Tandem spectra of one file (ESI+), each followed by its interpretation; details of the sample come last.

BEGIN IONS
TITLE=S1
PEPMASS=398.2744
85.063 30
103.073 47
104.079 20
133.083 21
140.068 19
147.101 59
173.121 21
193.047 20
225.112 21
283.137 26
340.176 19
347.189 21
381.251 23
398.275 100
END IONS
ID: Formula: undetermined. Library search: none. tR 3.6 min.

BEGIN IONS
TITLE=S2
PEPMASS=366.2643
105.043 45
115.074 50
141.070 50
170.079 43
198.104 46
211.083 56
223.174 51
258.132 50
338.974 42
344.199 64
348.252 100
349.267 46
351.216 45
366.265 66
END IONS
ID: Ion formula probably C21H36NO4+. Some main peaks are unassigned, so the spectrum may be mixed. tR 5.2 min.

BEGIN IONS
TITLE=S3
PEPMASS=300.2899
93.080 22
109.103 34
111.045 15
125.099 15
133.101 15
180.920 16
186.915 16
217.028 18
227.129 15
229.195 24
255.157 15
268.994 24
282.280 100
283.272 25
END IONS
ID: The ion is C18H38NO2+. Some main peaks are unassigned, so the spectrum may be mixed. tR 5.7 min.

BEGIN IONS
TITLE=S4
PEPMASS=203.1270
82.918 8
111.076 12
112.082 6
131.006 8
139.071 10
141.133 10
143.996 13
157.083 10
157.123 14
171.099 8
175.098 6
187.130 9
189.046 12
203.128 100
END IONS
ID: The ion is C10H19O4+. This scan alone may not settle the call. tR 4.0 min.

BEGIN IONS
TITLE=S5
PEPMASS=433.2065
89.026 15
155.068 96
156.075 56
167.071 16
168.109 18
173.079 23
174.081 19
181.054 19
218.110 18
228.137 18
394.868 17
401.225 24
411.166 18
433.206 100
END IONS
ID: The ion is C20H33O10+. This scan alone may not settle the call. Some main peaks are unassigned, so the spectrum may be mixed. tR 4.2 min.

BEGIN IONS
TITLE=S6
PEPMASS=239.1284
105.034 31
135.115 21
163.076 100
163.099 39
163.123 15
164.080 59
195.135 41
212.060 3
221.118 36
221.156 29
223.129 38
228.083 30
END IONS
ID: Ion formula probably C13H19O4+. tR 4.1 min.

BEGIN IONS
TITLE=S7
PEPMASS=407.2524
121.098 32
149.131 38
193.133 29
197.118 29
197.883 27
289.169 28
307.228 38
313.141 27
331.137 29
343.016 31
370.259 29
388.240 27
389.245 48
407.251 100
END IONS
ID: Ranked ion formulas (unconfirmed): C22H35N2O5+ (score 0.32, explains 52%). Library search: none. tR 5.3 min.

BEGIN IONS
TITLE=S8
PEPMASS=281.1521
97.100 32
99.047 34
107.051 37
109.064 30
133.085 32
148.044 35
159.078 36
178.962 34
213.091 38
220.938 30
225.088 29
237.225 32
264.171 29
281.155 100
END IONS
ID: Ion formula probably C19H21O2+. This scan alone may not settle the call. Some main peaks are unassigned, so the spectrum may be mixed. tR 4.7 min.

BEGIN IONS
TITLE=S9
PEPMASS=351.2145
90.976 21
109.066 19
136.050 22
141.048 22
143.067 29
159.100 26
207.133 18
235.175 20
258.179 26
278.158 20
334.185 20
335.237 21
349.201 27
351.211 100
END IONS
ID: Neutral losses: NH3 to 334.185. Fragments with one fitting formula: 109.066 C7H9O+. Formula: undetermined. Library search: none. tR 3.8 min.

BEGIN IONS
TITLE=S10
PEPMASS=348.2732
125.057 24
125.098 15
149.133 27 C11H17+
151.108 19
155.106 73 C9H15O2+
163.112 16 C11H15O+
165.129 17
173.117 100 C9H17O3+
188.145 18
189.111 30 C9H17O4+
195.140 20
277.216 77 C18H29O2+
295.227 48 C18H31O3+
297.235 16
END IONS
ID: Ion formula probably C18H38NO5+. tR 4.3 min.

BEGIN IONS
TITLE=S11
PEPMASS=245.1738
97.101 29 C7H13+
111.920 15
125.096 33 C8H13O+
126.102 18
135.111 21
153.101 18
171.137 22 C10H19O2+
174.139 15
199.131 16 C11H19O3+
217.092 17
217.143 100 C11H21O4+
218.147 35
221.156 15
245.177 29 C13H25O4+ (precursor)
END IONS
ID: Tentatively Diethyl azelate, CCOC(=O)CCCCCCCC(=O)OCC or a related isomer (C13H24O4, [M+H]+). tR 5.9 min.
Ranked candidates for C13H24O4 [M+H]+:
  Diethyl azelate, CCOC(=O)CCCCCCCC(=O)OCC 20%
  none of these 80%

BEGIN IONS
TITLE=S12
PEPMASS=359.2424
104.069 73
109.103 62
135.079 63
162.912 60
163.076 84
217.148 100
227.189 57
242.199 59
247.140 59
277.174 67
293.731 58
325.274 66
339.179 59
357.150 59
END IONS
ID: Fragments with one fitting formula: 104.069 C4H10NO2+. Formula: undetermined. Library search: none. tR 5.9 min.

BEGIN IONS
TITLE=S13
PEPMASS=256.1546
87.040 14
105.033 29 C7H5O+
107.086 10 C8H11+
109.116 15
117.091 12 C6H13O2+
123.079 12 C8H11O+
163.031 12
163.076 100 C10H11O2+
164.077 23
224.116 12
237.182 10
239.090 8
239.127 25 C13H19O4+
244.098 13
END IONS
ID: Ion formula probably C13H22NO4+. tR 4.2 min.

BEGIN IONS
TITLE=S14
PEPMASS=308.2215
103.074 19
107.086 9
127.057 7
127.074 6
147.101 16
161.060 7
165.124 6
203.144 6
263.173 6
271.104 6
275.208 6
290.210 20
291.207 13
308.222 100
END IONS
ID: Ion formula probably C18H30NO3+. tR 3.8 min.

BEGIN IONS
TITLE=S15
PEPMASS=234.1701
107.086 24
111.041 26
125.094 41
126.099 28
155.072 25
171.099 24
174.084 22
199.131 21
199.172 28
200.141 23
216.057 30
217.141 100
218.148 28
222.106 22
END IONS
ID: The ion is C11H24NO4+. This scan alone may not settle the call. Some main peaks are unassigned, so the spectrum may be mixed. tR 4.5 min.

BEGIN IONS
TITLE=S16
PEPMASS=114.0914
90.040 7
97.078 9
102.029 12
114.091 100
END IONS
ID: Ion formula probably C6H12NO+. tR 4.3 min.

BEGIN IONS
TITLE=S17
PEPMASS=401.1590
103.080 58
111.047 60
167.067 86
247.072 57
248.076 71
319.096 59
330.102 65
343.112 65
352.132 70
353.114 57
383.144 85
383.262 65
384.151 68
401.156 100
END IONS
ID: Ion formula probably C22H25O7+. This scan alone may not settle the call. Some main peaks are unassigned, so the spectrum may be mixed. tR 3.8 min.

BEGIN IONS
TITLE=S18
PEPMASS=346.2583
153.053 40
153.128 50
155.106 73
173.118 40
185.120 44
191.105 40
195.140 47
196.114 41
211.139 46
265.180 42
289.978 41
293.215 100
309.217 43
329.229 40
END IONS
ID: Ion formula probably C18H36NO5+. This scan alone may not settle the call. Some main peaks are unassigned, so the spectrum may be mixed. tR 4.5 min.

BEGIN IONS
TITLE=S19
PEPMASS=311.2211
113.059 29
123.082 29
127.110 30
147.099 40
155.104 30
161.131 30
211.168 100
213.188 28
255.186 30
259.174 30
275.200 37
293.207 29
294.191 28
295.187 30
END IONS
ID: Ion formula probably C18H31O4+. This scan alone may not settle the call. Some main peaks are unassigned, so the spectrum may be mixed. tR 3.9 min.

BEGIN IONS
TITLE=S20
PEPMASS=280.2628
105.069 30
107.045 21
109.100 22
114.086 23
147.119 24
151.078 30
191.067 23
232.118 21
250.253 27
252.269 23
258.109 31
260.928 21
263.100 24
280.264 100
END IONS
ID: Ion formula probably C18H34NO+. This scan alone may not settle the call. Some main peaks are unassigned, so the spectrum may be mixed. tR 5.0 min.

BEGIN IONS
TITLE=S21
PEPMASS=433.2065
111.043 10 C6H7O2+
155.070 56 C8H11O3+
155.102 4
156.071 7
164.081 4
173.081 13 C8H13O4+
217.105 15 C10H17O5+
218.107 5
227.126 7 C12H19O4+
228.131 5
294.106 5
353.212 4
389.179 9 C18H29O9+
433.207 100 C20H33O10+ (precursor)
END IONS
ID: [M+H]+ of C20H32O10; best candidate, uncertain: 1,4,7,14,17,20-hexaoxacyclohexacosane-8,13,21,26-tetrone, O=C1CCCCC(=O)OCCOCCOC(=O)CCCCC(=O)OCCOCCO1. Likely class: Carboxylic acids and derivatives. This scan alone may not settle the call. tR 4.2 min.
Ranked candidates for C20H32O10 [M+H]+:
  1,4,7,14,17,20-hexaoxacyclohexacosane-8,13,21,26-tetrone, O=C1CCCCC(=O)OCCOCCOC(=O)CCCCC(=O)OCCOCCO1 61%
  none of these 39%

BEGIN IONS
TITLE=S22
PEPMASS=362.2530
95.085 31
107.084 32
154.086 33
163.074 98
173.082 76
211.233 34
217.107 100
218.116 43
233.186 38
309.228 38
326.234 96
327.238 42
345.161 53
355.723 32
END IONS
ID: Ion formula probably C18H36NO6+. This scan alone may not settle the call. tR 3.4 min.

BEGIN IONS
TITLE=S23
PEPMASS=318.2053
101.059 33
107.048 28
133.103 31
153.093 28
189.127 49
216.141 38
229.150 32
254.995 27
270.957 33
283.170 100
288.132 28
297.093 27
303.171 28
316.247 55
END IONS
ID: Ion formula probably C19H28NO3+. Some main peaks are unassigned, so the spectrum may be mixed. tR 4.5 min.

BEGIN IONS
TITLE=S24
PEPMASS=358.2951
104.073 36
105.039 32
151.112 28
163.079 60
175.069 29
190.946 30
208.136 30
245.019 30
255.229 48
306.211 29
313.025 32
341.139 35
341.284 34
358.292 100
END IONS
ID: The ion is C20H40NO4+. This scan alone may not settle the call. Some main peaks are unassigned, so the spectrum may be mixed. tR 5.6 min.

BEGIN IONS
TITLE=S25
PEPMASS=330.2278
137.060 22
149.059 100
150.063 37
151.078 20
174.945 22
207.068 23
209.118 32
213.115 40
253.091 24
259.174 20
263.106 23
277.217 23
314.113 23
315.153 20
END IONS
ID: Ion formula probably C17H32NO5+. Some main peaks are unassigned, so the spectrum may be mixed. tR 3.6 min.

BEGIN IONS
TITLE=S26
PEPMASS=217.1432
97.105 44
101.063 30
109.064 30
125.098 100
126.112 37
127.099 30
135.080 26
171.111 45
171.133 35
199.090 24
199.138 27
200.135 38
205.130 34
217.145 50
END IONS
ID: Ion formula probably C11H21O4+. This scan alone may not settle the call. Some main peaks are unassigned, so the spectrum may be mixed. tR 5.8 min.

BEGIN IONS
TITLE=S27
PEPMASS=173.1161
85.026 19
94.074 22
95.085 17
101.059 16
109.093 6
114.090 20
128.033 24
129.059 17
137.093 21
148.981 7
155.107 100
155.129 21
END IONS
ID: Ion formula probably C9H17O3+. This scan alone may not settle the call. tR 3.9 min.

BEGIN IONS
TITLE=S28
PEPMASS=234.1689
97.101 15 C7H13+
107.087 15
112.044 6
125.095 21 C8H13O+
153.089 13
171.101 10 C9H15O3+
171.137 9 C10H19O2+
189.107 15
199.131 13 C11H19O3+
217.108 9
217.143 100 C11H21O4+
218.146 11
219.050 6
219.151 6
END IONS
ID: [M+NH4]+ of C11H20O4; best candidate, uncertain: azelaic acid monoethyl ester, CCOC(=O)CCCCCCCC(=O)O. This scan alone may not settle the call. tR 4.4 min.
Ranked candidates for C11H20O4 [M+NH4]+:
  azelaic acid monoethyl ester, CCOC(=O)CCCCCCCC(=O)O 62%
  none of these 38%

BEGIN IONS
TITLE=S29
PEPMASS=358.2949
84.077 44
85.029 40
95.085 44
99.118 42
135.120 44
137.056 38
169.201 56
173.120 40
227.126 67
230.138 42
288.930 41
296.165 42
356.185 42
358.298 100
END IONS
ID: Ion formula probably C20H40NO4+. This scan alone may not settle the call. Some main peaks are unassigned, so the spectrum may be mixed. tR 5.3 min.

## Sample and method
Organism or sample type: Homo sapiens
Acquired on: maXis
Study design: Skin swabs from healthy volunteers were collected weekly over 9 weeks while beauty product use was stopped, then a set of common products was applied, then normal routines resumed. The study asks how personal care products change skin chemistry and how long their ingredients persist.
Run details: treatment: personal products resumed; clinical group: healthy; time: week 9; material: skin swab, Face; method: C18 positive ESI, maXis Q-TOF
Title: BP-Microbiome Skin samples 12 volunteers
